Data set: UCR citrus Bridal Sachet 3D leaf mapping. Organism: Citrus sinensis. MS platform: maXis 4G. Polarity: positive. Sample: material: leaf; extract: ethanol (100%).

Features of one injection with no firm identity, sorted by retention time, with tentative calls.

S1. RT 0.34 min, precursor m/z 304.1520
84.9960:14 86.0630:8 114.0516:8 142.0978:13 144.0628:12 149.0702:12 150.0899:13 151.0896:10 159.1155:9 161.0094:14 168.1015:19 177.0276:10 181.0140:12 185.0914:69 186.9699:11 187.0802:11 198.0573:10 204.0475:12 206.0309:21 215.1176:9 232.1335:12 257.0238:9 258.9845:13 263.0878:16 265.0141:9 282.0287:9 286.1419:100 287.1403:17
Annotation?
Neutral losses: H2O to 286.1419, C6H10O5 to 142.0978.

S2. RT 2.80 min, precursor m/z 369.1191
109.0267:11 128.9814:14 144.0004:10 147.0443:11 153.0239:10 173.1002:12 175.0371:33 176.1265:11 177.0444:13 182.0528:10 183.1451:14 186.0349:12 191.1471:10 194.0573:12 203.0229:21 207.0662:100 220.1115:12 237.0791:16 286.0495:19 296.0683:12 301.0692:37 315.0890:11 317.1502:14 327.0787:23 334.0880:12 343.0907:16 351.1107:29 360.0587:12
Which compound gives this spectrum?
The ion is C17H21O9+. This scan alone may not settle the call.

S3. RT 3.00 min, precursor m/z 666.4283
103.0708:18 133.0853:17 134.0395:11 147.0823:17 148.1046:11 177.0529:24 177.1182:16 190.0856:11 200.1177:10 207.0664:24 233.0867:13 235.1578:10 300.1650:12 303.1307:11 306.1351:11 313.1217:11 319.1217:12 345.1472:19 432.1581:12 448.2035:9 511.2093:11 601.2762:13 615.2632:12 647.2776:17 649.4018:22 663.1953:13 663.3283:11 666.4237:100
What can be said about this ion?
Tentative composition C29H64NO15+. This scan alone may not settle the call.
